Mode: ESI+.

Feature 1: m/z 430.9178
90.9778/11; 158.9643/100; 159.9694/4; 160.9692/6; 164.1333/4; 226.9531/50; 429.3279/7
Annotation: Likely salt cluster ion: C6H6O12Na7+. Confidence 0.84. Retention time: 718 s.

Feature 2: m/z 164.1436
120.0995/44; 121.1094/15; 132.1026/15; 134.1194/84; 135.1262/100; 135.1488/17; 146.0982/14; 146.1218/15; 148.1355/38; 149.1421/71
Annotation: Composition C11H18N+; not identified further. A better scan would help confirm this. Some main peaks are unassigned, so the spectrum may be mixed. Retention time: 729 s.

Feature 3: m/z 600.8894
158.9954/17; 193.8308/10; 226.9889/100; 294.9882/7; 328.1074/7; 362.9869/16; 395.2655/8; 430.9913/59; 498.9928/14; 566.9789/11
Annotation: Likely inorganic or metal-containing ion. A better scan would help confirm this. Confidence 0.50. Retention time: 729 s.

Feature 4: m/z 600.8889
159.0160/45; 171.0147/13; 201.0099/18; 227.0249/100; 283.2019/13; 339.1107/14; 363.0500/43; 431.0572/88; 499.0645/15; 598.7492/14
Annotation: Likely inorganic or metal-containing ion. A better scan would help confirm this. Confidence 0.70. Retention time: 736 s.

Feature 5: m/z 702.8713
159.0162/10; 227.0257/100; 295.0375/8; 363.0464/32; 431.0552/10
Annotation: Likely salt cluster ion: C10H6O16F6Na9+. A better scan would help confirm this. Confidence 0.65. Retention time: 738 s.

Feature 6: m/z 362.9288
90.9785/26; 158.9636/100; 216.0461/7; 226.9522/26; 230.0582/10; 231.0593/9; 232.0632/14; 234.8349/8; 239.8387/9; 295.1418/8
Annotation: Likely inorganic or metal-containing ion. Confidence 0.80. Retention time: 747 s.

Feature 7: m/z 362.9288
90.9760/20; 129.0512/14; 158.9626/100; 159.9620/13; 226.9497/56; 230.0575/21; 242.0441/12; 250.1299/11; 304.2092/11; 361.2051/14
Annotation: Likely inorganic or metal-containing ion. Confidence 0.80. Retention time: 748 s.

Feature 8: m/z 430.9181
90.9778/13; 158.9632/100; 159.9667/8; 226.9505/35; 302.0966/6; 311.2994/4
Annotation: Likely inorganic or metal-containing ion. Confidence 0.80. Retention time: 755 s.

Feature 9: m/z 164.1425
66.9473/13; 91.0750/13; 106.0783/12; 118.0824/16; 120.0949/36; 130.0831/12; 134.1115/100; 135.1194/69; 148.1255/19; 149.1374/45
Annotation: Ion formula probably C11H18N+. A better scan would help confirm this. Some main peaks are unassigned, so the spectrum may be mixed. Retention time: 761 s.

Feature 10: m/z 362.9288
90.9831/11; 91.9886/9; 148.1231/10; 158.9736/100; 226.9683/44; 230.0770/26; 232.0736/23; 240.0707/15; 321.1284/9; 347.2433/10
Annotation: Likely inorganic or metal-containing ion. A better scan would help confirm this. Confidence 0.70. Retention time: 780 s.

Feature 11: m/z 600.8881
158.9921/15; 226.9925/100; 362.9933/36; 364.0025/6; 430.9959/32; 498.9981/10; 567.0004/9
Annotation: Likely inorganic or metal-containing ion. A better scan would help confirm this. Confidence 0.75. Retention time: 787 s.

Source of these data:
Study organism: Scleractinia
MS platform: maXis
Preparation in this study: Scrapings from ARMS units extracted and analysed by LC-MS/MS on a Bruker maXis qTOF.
Material: ARMS unit scrapings
Setting: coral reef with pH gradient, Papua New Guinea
Method: maXis qTOF LC-MS
Data set: Papua New Guinea pH gradient ARMS
Keywords: marine, coral, ARMS
